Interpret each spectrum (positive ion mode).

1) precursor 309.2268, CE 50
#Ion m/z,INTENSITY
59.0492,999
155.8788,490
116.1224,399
Tentative composition C15H33O6+. Confidence 0.54. tR 1139 s.
Annotated peaks: 59.0492 C3H7O+
Ranked candidates for C15H32O6 [M+H]+: PPG (5), CC(O)COC(C)COC(C)COC(C)COC(C)CO 0.42; not listed 0.58

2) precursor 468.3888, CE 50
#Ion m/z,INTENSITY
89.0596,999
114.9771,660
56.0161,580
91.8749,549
Composition C24H54NO7+; not identified further. This scan alone may not settle the call. Some main peaks are unassigned, so the spectrum may be mixed. tR 1140 s.

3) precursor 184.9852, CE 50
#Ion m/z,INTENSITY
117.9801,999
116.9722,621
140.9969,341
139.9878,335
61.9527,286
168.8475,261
Likely inorganic or metal-containing ion. Confidence 0.80. tR 1140 s.

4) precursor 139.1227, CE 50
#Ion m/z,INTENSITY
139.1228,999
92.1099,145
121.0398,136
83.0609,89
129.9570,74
Composition C8H15N2+; not identified further. tR 1140 s.

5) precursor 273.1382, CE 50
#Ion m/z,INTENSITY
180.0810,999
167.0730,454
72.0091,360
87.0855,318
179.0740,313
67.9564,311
[M+H]+ of C19H16N2; best candidate, uncertain: N=C1C=CC(=C(c2ccccc2)c2ccc(N)cc2)C=C1. Confidence 0.57. tR 1141 s.
Annotated peaks: 167.0730 C12H9N+•; 180.0810 C13H10N+
Ranked candidates for C19H16N2 [M+H]+: N=C1C=CC(=C(c2ccccc2)c2ccc(N)cc2)C=C1 0.57; not listed 0.43

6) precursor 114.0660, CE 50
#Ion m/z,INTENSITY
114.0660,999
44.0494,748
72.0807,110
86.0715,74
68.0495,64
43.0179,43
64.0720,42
Likely Creatinine, CN1CC(=O)NC1=N (C4H7N3O, [M+H]+). Confidence 0.86. tR 1142 s.
Annotated peaks: 43.0179 C2H3O+; 44.0494 C2H6N+; 86.0715 C3H8N3+; 114.0660 precursor
Ranked candidates for C4H7N3O [M+H]+: Creatinine, CN1CC(=O)NC1=N 0.86; not listed 0.14

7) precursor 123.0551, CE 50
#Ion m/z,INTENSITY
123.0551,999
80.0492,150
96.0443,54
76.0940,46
[M+H]+ of C6H6N2O; best candidate, uncertain: Nicotinamide, NC(=O)c1cccnc1. Confidence 0.51. tR 1142 s.
Annotated peaks: 80.0492 C5H6N+; 96.0443 C5H6NO+; 123.0551 precursor
Ranked candidates for C6H6N2O [M+H]+: Nicotinamide, NC(=O)c1cccnc1 0.51; Isonicotinamide, NC(=O)c1ccncc1 0.19; not listed 0.30

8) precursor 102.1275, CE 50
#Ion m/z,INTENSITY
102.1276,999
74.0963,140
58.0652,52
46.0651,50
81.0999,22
Likely Triethylamine, CCN(CC)CC (C6H15N, [M+H]+). Likely class: Organonitrogen compounds. Confidence 0.71. tR 1143 s.
Annotated peaks: 46.0651 C2H8N+; 58.0652 C3H8N+; 74.0963 C4H12N+; 102.1276 precursor
Ranked candidates for C6H15N [M+H]+: Triethylamine, CCN(CC)CC 0.71; not listed 0.29

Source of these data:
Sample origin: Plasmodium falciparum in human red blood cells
Acquired on: Thermo Orbitrap Exploris 240
This injection: strain: PfD7-GFP; health: infected; material: red blood cells; treatment: vehicle (DMSO); time: 8 h; chromatography: HILIC; Atlantis Premier BEH Z-HILIC (100 x 2.1mm, 1.7um)
Dataset: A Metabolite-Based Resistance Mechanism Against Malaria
